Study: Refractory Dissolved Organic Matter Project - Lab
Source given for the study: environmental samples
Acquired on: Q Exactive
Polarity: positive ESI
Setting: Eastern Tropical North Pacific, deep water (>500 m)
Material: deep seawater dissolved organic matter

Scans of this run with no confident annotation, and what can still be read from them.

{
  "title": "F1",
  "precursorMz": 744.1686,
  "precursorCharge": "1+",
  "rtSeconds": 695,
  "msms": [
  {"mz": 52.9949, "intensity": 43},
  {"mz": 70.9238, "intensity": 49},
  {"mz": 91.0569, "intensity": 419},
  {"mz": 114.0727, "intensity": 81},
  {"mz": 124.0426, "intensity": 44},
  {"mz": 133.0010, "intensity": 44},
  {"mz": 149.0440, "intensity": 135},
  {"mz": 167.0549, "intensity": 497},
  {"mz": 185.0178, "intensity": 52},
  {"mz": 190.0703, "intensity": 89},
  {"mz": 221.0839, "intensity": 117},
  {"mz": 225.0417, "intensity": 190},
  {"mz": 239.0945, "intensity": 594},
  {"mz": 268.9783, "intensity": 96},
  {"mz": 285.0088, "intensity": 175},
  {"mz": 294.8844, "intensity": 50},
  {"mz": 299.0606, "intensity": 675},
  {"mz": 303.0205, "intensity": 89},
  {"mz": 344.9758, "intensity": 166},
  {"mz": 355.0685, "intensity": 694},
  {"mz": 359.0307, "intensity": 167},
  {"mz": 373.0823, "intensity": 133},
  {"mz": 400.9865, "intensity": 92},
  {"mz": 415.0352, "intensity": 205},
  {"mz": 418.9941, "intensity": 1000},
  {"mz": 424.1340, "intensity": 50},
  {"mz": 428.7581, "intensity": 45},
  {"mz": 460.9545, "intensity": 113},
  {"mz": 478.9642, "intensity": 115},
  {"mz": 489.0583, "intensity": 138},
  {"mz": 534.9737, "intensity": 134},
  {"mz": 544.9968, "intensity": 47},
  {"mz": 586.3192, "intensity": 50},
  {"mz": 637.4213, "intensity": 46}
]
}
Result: Reads as siloxane background ion.

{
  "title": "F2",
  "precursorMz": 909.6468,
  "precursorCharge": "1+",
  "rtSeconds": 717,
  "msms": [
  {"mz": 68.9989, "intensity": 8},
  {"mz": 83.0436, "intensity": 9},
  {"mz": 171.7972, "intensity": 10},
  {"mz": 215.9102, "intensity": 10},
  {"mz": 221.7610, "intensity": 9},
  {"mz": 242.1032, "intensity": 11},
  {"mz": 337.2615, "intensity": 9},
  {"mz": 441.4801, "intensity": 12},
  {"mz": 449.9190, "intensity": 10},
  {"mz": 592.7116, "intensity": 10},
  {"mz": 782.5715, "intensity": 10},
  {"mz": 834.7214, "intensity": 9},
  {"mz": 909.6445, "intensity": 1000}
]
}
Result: Ion formula probably C46H94NaO15+. This ion alone may not settle the call.

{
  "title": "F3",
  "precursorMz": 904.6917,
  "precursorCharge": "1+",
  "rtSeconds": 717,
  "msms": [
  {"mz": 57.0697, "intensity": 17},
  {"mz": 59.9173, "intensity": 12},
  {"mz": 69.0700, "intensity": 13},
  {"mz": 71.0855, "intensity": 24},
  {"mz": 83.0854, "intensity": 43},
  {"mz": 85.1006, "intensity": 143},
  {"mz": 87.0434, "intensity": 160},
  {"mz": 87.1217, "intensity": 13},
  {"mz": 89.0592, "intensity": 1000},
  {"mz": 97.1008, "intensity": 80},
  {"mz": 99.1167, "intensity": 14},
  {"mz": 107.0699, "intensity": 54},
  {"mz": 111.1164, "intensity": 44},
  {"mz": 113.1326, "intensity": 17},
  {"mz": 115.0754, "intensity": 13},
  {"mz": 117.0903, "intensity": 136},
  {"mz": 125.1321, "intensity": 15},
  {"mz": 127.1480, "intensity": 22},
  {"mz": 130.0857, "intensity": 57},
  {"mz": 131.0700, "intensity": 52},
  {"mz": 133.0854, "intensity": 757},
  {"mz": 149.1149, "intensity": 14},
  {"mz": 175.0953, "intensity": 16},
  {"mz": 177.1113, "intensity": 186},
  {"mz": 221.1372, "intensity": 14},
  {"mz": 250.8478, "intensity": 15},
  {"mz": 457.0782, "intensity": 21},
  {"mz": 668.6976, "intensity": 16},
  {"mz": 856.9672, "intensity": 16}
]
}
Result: C46H98NO15+; most likely C46H94O15 as [M+NH4]+. No structure assigned. Likely class: Organooxygen compounds.
Chance of each structure for C46H94O15 [M+NH4]+: CCCCCCCCCCCCCCCCCCOCCOCCOCCOCCOCCOCCOCCOCCOCCOCCOCCOCCOCCOCCO 48%; not listed 52%
Fragment ions: 83.0854: C6H11+; 85.1006: C6H13+; 87.0434: C4H7O2+; 89.0592: C4H9O2+; 97.1008: C7H13+; 107.0699: C4H11O3+; 111.1164: C8H15+; 117.0903: C6H13O2+; 131.0700: C6H11O3+; 133.0854: C6H13O3+; 177.1113: C8H17O4+
